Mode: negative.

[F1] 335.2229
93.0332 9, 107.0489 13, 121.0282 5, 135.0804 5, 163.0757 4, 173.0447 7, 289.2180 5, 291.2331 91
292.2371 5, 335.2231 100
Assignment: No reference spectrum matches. Ranked ion formulas (unconfirmed): C20H31O4- 0.49. Mass differences fit CO2 to 291.2331. Energy setting: 27.5.

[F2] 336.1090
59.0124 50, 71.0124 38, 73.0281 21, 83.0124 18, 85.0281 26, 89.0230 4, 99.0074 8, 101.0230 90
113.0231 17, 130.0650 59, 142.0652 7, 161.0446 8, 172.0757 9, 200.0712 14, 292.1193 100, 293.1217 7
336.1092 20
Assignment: Tentatively N-glucopyranosyl indole-3-acetic acid, O=C(O)Cc1cn(C2OC(CO)C(O)C(O)C2O)c2ccccc12 or a related isomer (C16H19NO7, [M-H]-). Energy setting: 27.5.

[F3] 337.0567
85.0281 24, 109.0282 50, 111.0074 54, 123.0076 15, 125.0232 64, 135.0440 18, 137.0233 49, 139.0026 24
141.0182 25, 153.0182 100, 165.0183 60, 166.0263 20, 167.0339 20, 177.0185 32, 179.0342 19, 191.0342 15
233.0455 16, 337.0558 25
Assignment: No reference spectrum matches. Ranked ion formulas (unconfirmed): C16H9N4O5- 0.08. Fragments with one fitting formula: 166.0263 C6H4N3O3-. Energy setting: 27.5.

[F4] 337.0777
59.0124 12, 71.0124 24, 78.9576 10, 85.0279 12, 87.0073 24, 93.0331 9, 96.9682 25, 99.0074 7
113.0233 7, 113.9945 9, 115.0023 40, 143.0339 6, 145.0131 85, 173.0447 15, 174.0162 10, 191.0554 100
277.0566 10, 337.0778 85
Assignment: The ion is C12H17O11-. Energy setting: 27.5.

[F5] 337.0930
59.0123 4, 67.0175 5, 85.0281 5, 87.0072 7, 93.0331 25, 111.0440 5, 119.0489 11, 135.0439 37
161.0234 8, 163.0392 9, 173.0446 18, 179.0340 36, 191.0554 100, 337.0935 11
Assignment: Ion formula probably C16H17O8-. This spectrum alone may not be enough to confirm it. Energy setting: 27.5.

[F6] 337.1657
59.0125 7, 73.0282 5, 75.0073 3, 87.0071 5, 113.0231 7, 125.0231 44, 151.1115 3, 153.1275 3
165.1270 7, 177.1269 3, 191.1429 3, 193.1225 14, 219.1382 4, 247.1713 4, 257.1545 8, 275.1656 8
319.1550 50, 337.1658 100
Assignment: C18H25O6-; most likely C18H26O6 as [M-H]-. No structure assigned. Energy setting: 27.5.

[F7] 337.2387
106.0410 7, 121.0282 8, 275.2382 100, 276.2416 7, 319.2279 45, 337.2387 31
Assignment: A weak lead: FA 20:3;O2, C20H34O4, [M-H]-. Estimated probability 0.51. Energy setting: 27.5.
Peak assignments: 337.2387 precursor | 319.2279 C20H31O3- (loss of H2O) | 275.2382 C19H31O- (loss of CH2O3)

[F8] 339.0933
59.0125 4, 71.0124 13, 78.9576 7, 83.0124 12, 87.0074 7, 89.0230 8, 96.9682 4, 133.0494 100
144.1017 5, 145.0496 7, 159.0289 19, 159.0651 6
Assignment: Ion formula probably C12H19O11-. Energy setting: 27.5.

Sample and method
Organism listed for the study: Ginkgo biloba
MS platform: Q Exactive
Study: Reference metabolome of Ginkgo biloba, several tissues, redundant spectra removed
